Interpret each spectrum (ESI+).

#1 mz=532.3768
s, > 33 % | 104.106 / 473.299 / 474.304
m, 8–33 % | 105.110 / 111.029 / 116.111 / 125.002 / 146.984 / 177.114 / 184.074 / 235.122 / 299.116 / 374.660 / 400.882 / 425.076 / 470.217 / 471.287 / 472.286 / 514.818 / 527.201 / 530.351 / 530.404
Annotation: Best ion formula, uncertain: C26H56NNaO6P+. Class: Glycerophospholipids. tR 6.8 min.
Annotated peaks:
104.106: C5H14NO+
146.984: C4H4O4P+
473.299: C23H47NaO6P+ (C3H9N lost)
Chance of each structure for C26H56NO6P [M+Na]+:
1-O-Hexadecyl-2-O-ethyl-glycero-3-phosphocholine, CCCCCCCCCCCCCCCCOCC(COP(=O)([O-])OCC[N+](C)(C)C)OCC: 13%
CCCCCCCCCCCCCCCCOCC(COC)COP(=O)([O-])OCC[N+](C)(C)C: 3%
not listed: 84%

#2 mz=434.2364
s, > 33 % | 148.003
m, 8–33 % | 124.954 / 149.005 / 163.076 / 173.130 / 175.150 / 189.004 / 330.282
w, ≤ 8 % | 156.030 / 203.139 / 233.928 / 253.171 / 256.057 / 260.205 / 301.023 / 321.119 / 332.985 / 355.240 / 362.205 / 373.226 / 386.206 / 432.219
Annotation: C22H37NNaO4S+; most likely C22H37NO4S as [M+Na]+. No structure assigned. This ion alone may not settle the call. tR 6.5 min.
Annotated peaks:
156.030: C6H6NO4+
163.076: C10H11O2+
203.139: C12H20NaO+
260.205: C14H30NOS+

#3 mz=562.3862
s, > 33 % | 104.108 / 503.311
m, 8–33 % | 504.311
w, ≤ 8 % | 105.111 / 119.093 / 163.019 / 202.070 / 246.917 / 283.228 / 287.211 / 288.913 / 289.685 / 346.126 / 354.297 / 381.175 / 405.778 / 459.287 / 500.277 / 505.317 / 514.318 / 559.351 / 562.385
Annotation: C27H58NNaO7P+; most likely C27H58NO7P as [M+Na]+. No structure assigned. Class: Glycerophospholipids. This ion alone may not settle the call. tR 6.7 min.
Annotated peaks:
104.108: C5H14NO+
503.311: C24H49NaO7P+ (C3H9N lost)
562.385: precursor

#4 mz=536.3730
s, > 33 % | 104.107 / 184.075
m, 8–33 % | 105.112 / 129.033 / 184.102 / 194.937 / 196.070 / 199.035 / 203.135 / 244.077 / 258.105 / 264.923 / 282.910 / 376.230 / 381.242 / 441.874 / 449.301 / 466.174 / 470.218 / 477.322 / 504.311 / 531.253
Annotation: Likely the lipid LPC 19:1 (C27H54NO7P, [M+H]+). tR 6.7 min.
Annotated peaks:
104.107: C5H14NO+
129.033: C9H5O+
184.075: C12H10NO+
199.035: C5H12O6P+
381.242: C18H38O6P+
449.301: C23H46O6P+ (C4H9NO lost)

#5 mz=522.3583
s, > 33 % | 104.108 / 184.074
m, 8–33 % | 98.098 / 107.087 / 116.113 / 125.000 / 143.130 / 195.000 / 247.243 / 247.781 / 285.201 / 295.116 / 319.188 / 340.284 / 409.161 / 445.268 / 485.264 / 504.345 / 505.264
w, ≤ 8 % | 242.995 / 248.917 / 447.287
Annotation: Best ion formula, uncertain: C26H53NO7P+. Class: Glycerophospholipids. tR 6.4 min.
Annotated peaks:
104.108: C5H14NO+
107.087: C8H11+
125.000: C2H6O4P+
247.243: C18H31+
340.284: C20H38NO3+
445.268: C23H42O6P+ (C3H11NO lost)
447.287: C23H44O6P+ (C3H9NO lost)
504.345: C26H51NO6P+ (H2O lost)

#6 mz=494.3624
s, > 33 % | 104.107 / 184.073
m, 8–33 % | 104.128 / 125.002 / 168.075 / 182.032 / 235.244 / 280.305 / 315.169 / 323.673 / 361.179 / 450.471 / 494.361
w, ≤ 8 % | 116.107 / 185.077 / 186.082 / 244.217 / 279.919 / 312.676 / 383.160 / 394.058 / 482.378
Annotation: Likely the lipid LPC O-17:1 (C25H52NO6P, [M+H]+). tR 6.3 min.
Annotated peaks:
104.107: C5H14NO+
116.107: C6H14NO+
494.361: precursor

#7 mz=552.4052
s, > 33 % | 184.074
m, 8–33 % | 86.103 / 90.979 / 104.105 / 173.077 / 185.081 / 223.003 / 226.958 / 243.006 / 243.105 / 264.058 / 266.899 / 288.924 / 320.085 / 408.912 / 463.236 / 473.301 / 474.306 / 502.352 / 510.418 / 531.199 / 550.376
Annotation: A weak lead: PC O-20:0, C28H58NO7P, [M+H]+. tR 6.9 min.
Annotated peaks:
104.105: C5H14NO+
185.081: C9H13O4+

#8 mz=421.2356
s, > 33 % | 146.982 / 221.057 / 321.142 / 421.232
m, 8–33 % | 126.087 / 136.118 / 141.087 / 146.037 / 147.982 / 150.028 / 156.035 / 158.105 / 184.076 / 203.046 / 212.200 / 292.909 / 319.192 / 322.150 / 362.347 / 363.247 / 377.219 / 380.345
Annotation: Tentatively Tri(butoxyethyl)phosphate, CCCCOCCOP(=O)(OCCOCCCC)OCCOCCCC (C18H39O7P, [M+Na]+). Class: Organic phosphoric acids and derivatives. tR 6.6 min.
Annotated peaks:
141.087: C6H14NaO2+
321.142: C12H27NaO6P+
421.232: precursor
Chance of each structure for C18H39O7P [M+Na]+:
Tri(butoxyethyl)phosphate, CCCCOCCOP(=O)(OCCOCCCC)OCCOCCCC: 66%
not listed: 34%

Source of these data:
Species named by the depositors: Scleractinia
Instrument: maXis
Preparation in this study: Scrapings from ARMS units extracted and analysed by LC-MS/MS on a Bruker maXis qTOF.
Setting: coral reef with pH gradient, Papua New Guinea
Method: maXis qTOF LC-MS
Material: ARMS unit scrapings
Title: Papua New Guinea pH gradient ARMS
